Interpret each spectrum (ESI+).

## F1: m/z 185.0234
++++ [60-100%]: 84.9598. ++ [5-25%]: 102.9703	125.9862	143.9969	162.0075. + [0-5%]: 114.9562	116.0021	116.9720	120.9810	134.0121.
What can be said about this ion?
Likely calcium adduct ion: CaC5H9N2O3+. RT 245 s.

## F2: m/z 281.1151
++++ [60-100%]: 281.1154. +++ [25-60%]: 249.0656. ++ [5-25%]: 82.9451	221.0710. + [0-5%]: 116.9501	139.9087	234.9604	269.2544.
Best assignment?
Ion formula C16H18NaO3+; adduct and structure open. Another ion of the same compound would help confirm this. RT 253 s.

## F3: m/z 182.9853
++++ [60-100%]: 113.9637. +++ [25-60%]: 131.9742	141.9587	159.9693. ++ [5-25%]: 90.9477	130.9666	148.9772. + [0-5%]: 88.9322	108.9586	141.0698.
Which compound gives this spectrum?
Likely inorganic or metal-containing ion. RT 256 s.

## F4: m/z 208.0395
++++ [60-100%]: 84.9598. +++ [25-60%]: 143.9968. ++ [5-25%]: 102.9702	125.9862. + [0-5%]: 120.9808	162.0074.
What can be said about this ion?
Likely calcium adduct ion: CaC7H10N3O2+. RT 257 s.

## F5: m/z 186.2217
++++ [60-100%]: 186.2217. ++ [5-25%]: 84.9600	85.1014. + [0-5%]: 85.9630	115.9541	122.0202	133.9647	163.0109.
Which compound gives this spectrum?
Ion formula C12H28N+; adduct and structure open. RT 270 s.

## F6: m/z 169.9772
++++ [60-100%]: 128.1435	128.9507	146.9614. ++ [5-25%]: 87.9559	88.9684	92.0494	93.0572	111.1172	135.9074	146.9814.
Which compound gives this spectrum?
Likely inorganic or metal-containing ion. RT 285 s.

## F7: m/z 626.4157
++++ [60-100%]: 182.1176 [C10H16NO2+]	251.1433 [C18H19O+]	432.2523 [C25H36O6+•]. +++ [25-60%]: 136.1119 [C9H14N+]	145.1011 [C11H13+]	223.1482 [C17H19+]	226.0826 [C9H12N3O4+]. ++ [5-25%]: 209.1324 [C16H17+]	268.0907	449.2799 [C28H37N2O3+].
Annotation?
Ion formula probably C36H56N3O6+. RT 286 s.

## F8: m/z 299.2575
++++ [60-100%]: 299.2579 [C18H35O3+ precursor]. ++ [5-25%]: 81.0700 [C6H9+]	83.0857 [C6H11+]	85.1013 [C6H13+]	95.0857 [C7H11+]	97.1012 [C7H13+]	109.1012 [C8H13+]	111.1172 [C8H15+]	123.1167 [C9H15+]	282.2780.
What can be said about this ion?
Tentatively the lipid MG 15:0 (C18H36O4, [M+H-H2O]+). RT 293 s.

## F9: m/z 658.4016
++++ [60-100%]: 299.2579 [C18H35O3+]. ++ [5-25%]: 81.0700 [C6H9+]	85.0286 [C4H5O2+]	123.1166 [C9H15+]	145.0498 [C6H9O4+]	317.2692 [C18H37O4+]. + [0-5%]: 83.0858	97.1014 [C7H13+]	111.1171 [C8H15+]	207.2119.
Identity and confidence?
Ion formula probably C30H60NO14+. RT 296 s.

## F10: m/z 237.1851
++++ [60-100%]: 237.1846 [C15H25O2+ precursor]. +++ [25-60%]: 153.0911 [C9H13O2+]	172.9775. ++ [5-25%]: 85.1012 [C6H13+]	90.9767	95.0855 [C7H11+]	107.0857 [C8H11+]	113.0963 [C7H13O+]	190.9884	219.1743 [C15H23O+].
Best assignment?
Ion formula C15H25O2+; adduct and structure open. RT 298 s.

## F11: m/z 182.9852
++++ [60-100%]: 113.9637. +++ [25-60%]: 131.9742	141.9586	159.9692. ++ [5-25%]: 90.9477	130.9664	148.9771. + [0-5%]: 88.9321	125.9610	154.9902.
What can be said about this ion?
Likely inorganic or metal-containing ion. RT 298 s.

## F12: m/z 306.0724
++++ [60-100%]: 100.0216 [C4H6NS+]. +++ [25-60%]: 279.0619 [C13H15N2OS2+]. ++ [5-25%]: 180.0477 [C9H10NOS+]	190.0321 [C10H8NOS+]	306.0727 [C14H16N3OS2+ precursor]. + [0-5%]: 114.0372	153.0480 [C7H9N2S+]	219.0587 [C11H11N2OS+]	222.0044.
Best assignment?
C14H16N3OS2+; most likely C14H15N3OS2 as [M+H]+. No structure assigned. RT 301 s.
Chance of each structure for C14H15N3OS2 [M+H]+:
  CN1C(C#N)CSC1C1CSC(c2ccccc2O)=N1 (in silico), p=0.16
  none of these, p=0.84

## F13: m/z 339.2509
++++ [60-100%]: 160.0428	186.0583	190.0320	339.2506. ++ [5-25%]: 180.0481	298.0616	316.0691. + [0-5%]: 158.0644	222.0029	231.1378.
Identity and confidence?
Ion formula probably C18H36NaO4+. Much of the strong signal is not assigned to this ion. RT 301 s.

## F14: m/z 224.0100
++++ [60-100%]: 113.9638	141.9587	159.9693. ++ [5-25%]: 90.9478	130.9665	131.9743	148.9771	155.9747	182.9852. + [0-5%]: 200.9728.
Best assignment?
Likely inorganic or metal-containing ion. RT 302 s.

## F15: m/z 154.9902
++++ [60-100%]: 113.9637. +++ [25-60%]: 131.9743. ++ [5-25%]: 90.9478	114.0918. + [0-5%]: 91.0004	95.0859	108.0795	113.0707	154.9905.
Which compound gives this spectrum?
Likely inorganic or metal-containing ion. RT 304 s.

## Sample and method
Listed for the study as a whole: Pseudomonas, Bacillus
Mass spectrometer: Q Exactive
Medium: LB
Time: 24 hours
Title: Pseud Bac timecourse
